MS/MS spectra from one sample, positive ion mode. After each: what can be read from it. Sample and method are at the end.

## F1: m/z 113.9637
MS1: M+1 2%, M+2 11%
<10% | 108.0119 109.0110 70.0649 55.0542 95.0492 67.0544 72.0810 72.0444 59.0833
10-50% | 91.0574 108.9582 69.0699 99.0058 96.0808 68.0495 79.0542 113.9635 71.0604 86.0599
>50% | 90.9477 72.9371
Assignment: Formula: undetermined. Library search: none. It comes off at 2236 s. Collision energy 25.

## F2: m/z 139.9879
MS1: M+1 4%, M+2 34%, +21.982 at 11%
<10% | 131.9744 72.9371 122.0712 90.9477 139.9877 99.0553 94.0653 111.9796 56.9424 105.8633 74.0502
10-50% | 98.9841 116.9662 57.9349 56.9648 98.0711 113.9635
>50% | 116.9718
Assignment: Likely inorganic or metal-containing ion. Estimated probability 0.80. It comes off at 2236 s. Collision energy 25.

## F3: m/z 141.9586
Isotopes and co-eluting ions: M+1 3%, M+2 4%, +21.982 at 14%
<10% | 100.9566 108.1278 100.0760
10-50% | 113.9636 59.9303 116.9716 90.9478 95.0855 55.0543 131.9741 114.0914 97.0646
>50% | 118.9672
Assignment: Likely inorganic or metal-containing ion. Estimated probability 0.80. It comes off at 2243 s. Collision energy 25.

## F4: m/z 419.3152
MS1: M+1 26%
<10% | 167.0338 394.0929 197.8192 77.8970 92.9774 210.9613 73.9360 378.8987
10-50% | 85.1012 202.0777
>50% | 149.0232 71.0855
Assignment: [M+H]+ of C26H42O4; probably Diisononyl phthalate, CC(C)CCCCCCOC(=O)c1ccccc1C(=O)OCCCCCCC(C)C or a near isomer. Likely class: Benzene and substituted derivatives. Estimated probability 0.82. It comes off at 2246 s. Collision energy 25.
Structure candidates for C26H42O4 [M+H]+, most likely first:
- 0.21 Diisononyl phthalate, CC(C)CCCCCCOC(=O)c1ccccc1C(=O)OCCCCCCC(C)C
- 0.09 Bis(3,5,5-trimethylhexyl) phthalate, CC(CCOC(=O)c1ccccc1C(=O)OCCC(C)CC(C)(C)C)CC(C)(C)C
- 0.05 bis(2,4-dimethylheptyl) benzene-1,2-dicarboxylate, CCCC(C)CC(C)COC(=O)c1ccccc1C(=O)OCC(C)CC(C)CCC
- 0.04 Dinonyl phthalate, CCCCCCCCCOC(=O)c1ccccc1C(=O)OCCCCCCCCC
- 0.61 other

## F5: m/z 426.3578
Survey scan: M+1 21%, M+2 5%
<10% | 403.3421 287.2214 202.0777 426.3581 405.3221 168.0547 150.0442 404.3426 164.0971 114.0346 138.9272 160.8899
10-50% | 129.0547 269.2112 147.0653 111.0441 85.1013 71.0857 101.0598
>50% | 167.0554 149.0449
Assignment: Likely siloxane background ion. Estimated probability 0.95. It comes off at 2252 s. Collision energy 25.

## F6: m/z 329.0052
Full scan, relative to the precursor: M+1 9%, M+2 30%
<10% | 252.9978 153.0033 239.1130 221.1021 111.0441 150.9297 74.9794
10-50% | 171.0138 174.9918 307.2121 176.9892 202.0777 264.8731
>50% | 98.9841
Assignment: Tentative composition C9H19Cl3O4P+. What was isolated is the M+2 isotope of that ion. Estimated probability 0.77. It comes off at 2253 s. Collision energy 25.

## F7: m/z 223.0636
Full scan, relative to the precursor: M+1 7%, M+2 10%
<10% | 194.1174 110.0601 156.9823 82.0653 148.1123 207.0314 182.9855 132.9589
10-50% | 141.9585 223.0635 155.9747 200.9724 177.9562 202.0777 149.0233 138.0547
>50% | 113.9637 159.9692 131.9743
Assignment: By mass alone: 110.0601 C6H8NO+, 82.0653 C5H8N+. Formula: undetermined. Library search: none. It comes off at 2254 s. Collision energy 25.

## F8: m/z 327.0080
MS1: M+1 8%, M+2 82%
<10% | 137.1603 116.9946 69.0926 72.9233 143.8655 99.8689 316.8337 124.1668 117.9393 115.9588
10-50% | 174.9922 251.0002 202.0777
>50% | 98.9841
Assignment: Tentative composition C9H19Cl3O4P+. The call may need more than this one scan. Estimated probability 0.82. It comes off at 2259 s. Collision energy 25.

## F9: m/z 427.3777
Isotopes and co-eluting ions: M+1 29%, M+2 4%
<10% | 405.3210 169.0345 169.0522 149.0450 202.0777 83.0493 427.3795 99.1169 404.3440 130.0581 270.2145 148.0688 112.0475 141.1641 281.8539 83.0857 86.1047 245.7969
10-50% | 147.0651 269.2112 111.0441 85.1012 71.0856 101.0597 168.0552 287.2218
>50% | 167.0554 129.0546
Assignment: Ion C26H51O4+, likely [M+H]+ of C26H50O4; structure open. Likely class: Fatty Acyls. Estimated probability 0.98. It comes off at 2260 s. Collision energy 25.
Structure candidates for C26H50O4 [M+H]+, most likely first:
- 0.13 bis(8-methylnonyl) hexanedioate, CC(C)CCCCCCCOC(=O)CCCCC(=O)OCCCCCCCC(C)C
- 0.05 didecyl hexanedioate, CCCCCCCCCCOC(=O)CCCCC(=O)OCCCCCCCCCC
- 0.04 CC(C)CCCC(C)CCOC(=O)CCCCC(=O)OCCC(C)CCCC(C)C (in silico)
- 0.04 bis(5-methyl-2-propan-2-ylhexyl) hexanedioate, CC(C)CCC(COC(=O)CCCCC(=O)OCC(CCC(C)C)C(C)C)C(C)C
- 0.04 bis(2-ethyloctyl) hexanedioate, CCCCCCC(CC)COC(=O)CCCCC(=O)OCC(CC)CCCCCC
- 0.70 other

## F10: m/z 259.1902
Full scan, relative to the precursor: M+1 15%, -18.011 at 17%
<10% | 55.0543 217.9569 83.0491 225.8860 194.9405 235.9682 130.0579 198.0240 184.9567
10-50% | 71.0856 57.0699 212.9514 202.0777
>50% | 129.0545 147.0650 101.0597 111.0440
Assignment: [M+H]+ of C14H26O4; probably Mono(2-ethylhexyl) adipate, CCCCC(CC)COC(=O)CCCCC(=O)O or a near isomer. Likely class: Fatty Acyls. Estimated probability 0.82. It comes off at 2261 s. Collision energy 25.
Structure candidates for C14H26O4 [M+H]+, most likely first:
- 0.20 Mono(2-ethylhexyl) adipate, CCCCC(CC)COC(=O)CCCCC(=O)O
- 0.04 Diisobutyl adipate, CC(C)COC(=O)CCCCC(=O)OCC(C)C
- 0.76 other

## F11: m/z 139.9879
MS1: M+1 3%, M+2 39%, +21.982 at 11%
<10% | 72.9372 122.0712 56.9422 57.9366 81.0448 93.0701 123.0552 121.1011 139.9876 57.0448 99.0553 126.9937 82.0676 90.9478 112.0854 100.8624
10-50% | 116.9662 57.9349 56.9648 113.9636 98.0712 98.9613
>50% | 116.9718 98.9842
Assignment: Likely inorganic or metal-containing ion. Estimated probability 0.80. It comes off at 2262 s. Collision energy 25.

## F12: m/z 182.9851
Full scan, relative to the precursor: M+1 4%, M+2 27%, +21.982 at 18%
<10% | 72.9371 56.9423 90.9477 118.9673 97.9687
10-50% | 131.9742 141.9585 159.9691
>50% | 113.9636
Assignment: Likely inorganic or metal-containing ion. Estimated probability 0.80. It comes off at 2269 s. Collision energy 25.

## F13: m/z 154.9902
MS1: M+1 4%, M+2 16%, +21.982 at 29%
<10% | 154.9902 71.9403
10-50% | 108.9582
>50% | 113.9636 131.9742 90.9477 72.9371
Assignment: Likely inorganic or metal-containing ion. Estimated probability 0.80. It comes off at 2270 s. Collision energy 25.

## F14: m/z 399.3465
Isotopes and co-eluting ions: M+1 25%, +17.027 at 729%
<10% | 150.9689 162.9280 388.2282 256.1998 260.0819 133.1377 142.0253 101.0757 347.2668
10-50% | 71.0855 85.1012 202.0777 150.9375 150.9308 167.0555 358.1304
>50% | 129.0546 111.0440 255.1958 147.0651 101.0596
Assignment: Ion C24H47O4+, likely [M+H]+ of C24H46O4; structure open. Likely class: Fatty Acyls. Estimated probability 0.97. It comes off at 2272 s. Collision energy 25.
Structure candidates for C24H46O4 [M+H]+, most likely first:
- 0.21 bis(7-methyloctyl) hexanedioate, CC(C)CCCCCCOC(=O)CCCCC(=O)OCCCCCCC(C)C
- 0.05 bis(3,5,5-trimethylhexyl) hexanedioate, CC(CCOC(=O)CCCCC(=O)OCCC(C)CC(C)(C)C)CC(C)(C)C
- 0.74 other

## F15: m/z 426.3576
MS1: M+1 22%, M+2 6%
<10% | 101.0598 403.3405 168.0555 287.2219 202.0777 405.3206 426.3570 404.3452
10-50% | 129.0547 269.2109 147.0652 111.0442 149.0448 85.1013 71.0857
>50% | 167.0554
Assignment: Likely siloxane background ion. Estimated probability 0.95. It comes off at 2278 s. Collision energy 25.

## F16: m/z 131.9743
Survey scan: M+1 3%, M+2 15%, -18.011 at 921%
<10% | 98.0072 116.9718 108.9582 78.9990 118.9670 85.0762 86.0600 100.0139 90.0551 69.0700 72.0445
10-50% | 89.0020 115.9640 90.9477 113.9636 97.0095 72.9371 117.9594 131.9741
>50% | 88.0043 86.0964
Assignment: Precursor loses H2O to 113.9636. Formula: undetermined. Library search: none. It comes off at 2279 s. Collision energy 25.

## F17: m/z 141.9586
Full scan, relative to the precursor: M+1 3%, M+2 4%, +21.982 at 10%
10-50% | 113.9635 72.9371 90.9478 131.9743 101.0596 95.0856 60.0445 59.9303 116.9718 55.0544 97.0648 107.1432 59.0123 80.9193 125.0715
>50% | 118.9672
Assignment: Likely inorganic or metal-containing ion. Estimated probability 0.80. It comes off at 2279 s. Collision energy 25.

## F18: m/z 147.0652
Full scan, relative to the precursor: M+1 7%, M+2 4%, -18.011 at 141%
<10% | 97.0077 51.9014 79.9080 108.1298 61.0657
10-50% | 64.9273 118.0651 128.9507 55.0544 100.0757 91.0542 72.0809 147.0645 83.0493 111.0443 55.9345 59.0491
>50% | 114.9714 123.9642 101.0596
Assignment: Precursor loses 2 H2O to 111.0443, CH2O2 to 101.0596, CH2O2 + H2O to 83.0493. The ion is C6H11O4+. Much of the strong signal is not assigned to this ion. It comes off at 2280 s. Collision energy 25.

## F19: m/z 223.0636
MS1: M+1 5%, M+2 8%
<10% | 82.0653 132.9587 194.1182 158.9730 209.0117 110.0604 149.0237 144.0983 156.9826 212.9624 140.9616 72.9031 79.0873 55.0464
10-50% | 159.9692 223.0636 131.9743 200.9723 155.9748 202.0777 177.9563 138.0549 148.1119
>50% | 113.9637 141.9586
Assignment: By mass alone: 110.0604 C6H8NO+, 82.0653 C5H8N+. Formula: undetermined. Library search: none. It comes off at 2287 s. Collision energy 25.

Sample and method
Source: Homo sapiens
Acquired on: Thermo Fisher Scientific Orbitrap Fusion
Material: breast milk
Clinical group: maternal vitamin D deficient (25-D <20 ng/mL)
Extract: methanol
Sample metadata: sample source: Maternal Breast Milk MS Ionization; chromatography: Reversed phase; Phenomenex Luna C18 (100 mm x 1 mm, 3-micron, 100 angstrom Pore); vitamin d status: Low
Title: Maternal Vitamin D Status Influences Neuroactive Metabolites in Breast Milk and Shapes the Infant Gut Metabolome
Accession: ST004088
